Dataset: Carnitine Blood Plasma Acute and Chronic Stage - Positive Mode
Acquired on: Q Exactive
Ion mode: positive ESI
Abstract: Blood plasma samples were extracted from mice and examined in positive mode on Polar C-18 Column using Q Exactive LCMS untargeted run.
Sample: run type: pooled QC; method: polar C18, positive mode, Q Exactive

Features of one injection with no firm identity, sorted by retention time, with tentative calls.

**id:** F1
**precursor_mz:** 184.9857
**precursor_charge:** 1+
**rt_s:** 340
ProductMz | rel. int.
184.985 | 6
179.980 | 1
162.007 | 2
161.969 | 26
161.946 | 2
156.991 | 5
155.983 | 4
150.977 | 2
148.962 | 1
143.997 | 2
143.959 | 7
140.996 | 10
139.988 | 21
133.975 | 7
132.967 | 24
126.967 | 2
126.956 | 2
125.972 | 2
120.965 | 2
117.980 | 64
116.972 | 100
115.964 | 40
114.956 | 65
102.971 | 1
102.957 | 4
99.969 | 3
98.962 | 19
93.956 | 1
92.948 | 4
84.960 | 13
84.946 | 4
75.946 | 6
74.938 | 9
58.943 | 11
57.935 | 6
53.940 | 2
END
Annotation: Reads as inorganic or metal-containing ion. Estimated probability 0.80.

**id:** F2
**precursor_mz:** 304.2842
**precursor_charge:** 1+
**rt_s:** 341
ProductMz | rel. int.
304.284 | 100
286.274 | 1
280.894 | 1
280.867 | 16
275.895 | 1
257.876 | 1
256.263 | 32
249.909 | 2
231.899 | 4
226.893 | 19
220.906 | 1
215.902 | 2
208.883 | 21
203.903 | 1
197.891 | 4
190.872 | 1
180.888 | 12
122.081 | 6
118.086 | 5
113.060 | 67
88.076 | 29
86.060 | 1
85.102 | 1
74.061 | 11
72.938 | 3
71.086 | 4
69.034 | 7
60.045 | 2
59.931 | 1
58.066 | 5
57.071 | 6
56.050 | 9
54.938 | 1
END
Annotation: Tentatively N,N-bis(2-hydroxyethyl)tridecan-1-amine oxide, CCCCCCCCCCCCC[N+]([O-])(CCO)CCO or a related isomer (C17H37NO3, [M+H]+). Class: Organonitrogen compounds. Estimated probability 0.56.
Peak formulas, by exact mass: 304.284: C17H38NO3+ precursor; 256.263: C16H34NO+ loss of CH4O2; 122.081: C4H12NO3+ loss of C13H26; 118.086: C5H12NO2+ loss of C12H26O; 113.060: C6H9O2+ loss of C11H29NO; 88.076: C4H10NO+; 74.061: C3H8NO+; 71.086: C5H11+; 69.034: C4H5O+; 58.066: C3H8N+; 57.071: C4H9+; 56.050: C3H6N+
Candidates for C17H37NO3 [M+H]+, with the chance of each: N,N-bis(2-hydroxyethyl)tridecan-1-amine oxide, CCCCCCCCCCCCC[N+]([O-])(CCO)CCO: 0.56; not listed: 0.44

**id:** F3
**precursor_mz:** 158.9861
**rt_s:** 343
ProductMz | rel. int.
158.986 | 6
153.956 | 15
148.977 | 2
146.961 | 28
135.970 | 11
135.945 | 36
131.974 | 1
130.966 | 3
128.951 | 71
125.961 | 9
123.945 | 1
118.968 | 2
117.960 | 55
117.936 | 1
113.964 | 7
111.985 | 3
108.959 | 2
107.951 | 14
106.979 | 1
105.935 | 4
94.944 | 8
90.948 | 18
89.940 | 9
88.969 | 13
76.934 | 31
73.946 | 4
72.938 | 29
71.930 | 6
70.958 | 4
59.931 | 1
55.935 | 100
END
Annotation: Reads as inorganic or metal-containing ion. Estimated probability 0.80.

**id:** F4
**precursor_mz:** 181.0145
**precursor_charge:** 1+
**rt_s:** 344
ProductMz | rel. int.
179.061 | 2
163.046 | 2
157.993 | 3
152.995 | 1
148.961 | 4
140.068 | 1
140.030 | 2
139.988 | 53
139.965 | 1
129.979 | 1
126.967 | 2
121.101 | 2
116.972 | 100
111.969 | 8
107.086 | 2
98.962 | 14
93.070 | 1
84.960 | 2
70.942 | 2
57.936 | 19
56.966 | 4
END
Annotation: Reads as inorganic or metal-containing ion. Estimated probability 0.80.

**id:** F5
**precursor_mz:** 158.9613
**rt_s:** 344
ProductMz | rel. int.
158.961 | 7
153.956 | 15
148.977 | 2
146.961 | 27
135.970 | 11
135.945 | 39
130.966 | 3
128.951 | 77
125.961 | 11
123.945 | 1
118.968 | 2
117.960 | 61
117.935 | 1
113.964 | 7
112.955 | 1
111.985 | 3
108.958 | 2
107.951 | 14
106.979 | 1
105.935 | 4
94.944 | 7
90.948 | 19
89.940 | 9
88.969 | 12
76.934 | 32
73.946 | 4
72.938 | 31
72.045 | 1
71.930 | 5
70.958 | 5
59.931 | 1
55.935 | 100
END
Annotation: Reads as inorganic or metal-containing ion. Estimated probability 0.80.

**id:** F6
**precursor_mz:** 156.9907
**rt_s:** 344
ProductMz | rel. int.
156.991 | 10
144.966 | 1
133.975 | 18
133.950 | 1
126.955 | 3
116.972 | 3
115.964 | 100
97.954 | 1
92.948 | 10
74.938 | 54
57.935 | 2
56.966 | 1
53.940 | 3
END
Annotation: Reads as inorganic or metal-containing ion. Estimated probability 0.80.

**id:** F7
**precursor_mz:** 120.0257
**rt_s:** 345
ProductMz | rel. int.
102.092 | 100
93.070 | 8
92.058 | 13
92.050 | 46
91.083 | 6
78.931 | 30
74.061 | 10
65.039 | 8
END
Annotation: No annotation.

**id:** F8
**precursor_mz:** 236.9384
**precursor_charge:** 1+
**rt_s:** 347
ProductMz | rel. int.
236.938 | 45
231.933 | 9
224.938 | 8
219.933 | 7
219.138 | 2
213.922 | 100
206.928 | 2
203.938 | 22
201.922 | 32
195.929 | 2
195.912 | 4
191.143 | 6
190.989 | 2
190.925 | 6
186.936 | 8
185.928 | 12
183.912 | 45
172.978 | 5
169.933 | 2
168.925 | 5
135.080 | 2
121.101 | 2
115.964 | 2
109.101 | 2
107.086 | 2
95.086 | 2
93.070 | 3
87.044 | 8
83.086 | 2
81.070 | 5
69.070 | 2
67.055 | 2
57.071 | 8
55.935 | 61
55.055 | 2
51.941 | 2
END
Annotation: Reads as inorganic or metal-containing ion. Estimated probability 0.80.

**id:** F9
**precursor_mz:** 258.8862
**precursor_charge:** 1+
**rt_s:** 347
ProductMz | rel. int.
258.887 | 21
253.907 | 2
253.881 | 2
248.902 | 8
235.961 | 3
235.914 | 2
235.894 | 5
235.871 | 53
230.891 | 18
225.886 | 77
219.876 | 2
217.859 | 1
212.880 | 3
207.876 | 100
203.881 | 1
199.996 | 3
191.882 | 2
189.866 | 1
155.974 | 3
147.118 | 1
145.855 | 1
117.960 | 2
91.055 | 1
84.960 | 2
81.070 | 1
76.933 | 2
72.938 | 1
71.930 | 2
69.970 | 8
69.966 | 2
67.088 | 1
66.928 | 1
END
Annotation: Likely iron adduct ion: Fe2C4H5NO5+. Estimated probability 0.76.

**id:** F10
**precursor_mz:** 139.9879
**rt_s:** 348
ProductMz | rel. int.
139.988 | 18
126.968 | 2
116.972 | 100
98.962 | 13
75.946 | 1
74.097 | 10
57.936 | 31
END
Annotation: Reads as inorganic or metal-containing ion. A better scan would help confirm this. Estimated probability 0.78.

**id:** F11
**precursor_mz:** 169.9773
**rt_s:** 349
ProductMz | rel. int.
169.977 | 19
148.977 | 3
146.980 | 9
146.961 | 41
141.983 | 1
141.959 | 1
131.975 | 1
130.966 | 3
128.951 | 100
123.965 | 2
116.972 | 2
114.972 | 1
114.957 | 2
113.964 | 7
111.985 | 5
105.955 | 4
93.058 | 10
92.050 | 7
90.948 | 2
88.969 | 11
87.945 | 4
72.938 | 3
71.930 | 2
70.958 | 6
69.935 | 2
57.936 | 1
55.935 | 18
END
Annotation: Reads as inorganic or metal-containing ion. Estimated probability 0.80.

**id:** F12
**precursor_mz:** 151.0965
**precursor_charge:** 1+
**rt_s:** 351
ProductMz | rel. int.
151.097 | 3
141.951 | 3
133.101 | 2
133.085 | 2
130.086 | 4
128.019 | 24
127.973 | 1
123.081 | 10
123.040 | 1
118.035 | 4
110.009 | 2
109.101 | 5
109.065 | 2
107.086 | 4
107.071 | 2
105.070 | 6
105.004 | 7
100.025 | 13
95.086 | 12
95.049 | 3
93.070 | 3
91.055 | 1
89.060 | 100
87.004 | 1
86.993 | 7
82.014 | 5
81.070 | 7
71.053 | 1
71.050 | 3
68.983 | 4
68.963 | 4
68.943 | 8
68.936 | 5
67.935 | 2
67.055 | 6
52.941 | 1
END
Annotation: [M+H]+ of C6H14O4, probably Triethylene glycol, OCCOCCOCCO. Class: Organooxygen compounds. Estimated probability 0.79.
Peak formulas, by exact mass: 151.097: C6H15O4+ precursor; 89.060: C4H9O2+ loss of C2H6O2; 67.055: C5H7+ loss of CH8O4
Candidates for C6H14O4 [M+H]+, with the chance of each: Triethylene glycol, OCCOCCOCCO: 0.79; not listed: 0.21

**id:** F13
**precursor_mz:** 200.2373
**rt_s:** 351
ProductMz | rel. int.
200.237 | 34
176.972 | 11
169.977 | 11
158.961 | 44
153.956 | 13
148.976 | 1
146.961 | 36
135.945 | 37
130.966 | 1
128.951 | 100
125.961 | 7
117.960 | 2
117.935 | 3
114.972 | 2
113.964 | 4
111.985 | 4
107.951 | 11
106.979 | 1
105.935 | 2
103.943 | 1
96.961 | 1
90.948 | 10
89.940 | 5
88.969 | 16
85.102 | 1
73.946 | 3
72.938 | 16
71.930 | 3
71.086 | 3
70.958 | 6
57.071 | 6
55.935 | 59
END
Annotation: Ion formula probably C13H30N+. The call may need more than this one scan. Much of the strong signal is not assigned to this ion.

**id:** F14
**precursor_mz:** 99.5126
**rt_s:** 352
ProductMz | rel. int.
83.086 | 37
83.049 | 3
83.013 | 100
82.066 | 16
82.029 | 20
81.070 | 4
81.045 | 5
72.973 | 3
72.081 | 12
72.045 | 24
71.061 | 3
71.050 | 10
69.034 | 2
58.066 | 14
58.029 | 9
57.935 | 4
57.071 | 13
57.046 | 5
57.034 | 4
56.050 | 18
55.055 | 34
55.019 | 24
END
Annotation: No annotation.

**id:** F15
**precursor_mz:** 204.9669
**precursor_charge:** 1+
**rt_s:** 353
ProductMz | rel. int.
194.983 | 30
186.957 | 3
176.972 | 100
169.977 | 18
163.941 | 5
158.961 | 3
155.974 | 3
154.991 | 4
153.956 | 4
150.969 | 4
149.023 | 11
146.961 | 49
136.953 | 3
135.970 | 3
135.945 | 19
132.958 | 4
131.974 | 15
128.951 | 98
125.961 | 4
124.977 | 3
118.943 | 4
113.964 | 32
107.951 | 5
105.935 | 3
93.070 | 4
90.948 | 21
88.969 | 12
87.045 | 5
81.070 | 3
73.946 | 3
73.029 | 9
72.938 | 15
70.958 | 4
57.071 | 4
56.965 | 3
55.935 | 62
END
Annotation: Reads as inorganic or metal-containing ion. Estimated probability 0.80.

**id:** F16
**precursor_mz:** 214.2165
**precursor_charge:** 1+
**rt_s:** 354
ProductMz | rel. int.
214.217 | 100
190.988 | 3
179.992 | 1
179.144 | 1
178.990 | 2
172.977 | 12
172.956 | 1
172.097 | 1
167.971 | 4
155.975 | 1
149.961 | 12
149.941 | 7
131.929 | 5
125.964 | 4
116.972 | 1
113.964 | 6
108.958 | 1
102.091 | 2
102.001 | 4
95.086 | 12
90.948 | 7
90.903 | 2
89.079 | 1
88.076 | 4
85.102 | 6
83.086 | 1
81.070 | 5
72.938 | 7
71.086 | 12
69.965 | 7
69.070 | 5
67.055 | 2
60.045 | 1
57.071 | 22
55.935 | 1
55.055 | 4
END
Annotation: Ion C13H28NO+, likely [M+H]+ of C13H27NO; structure open.
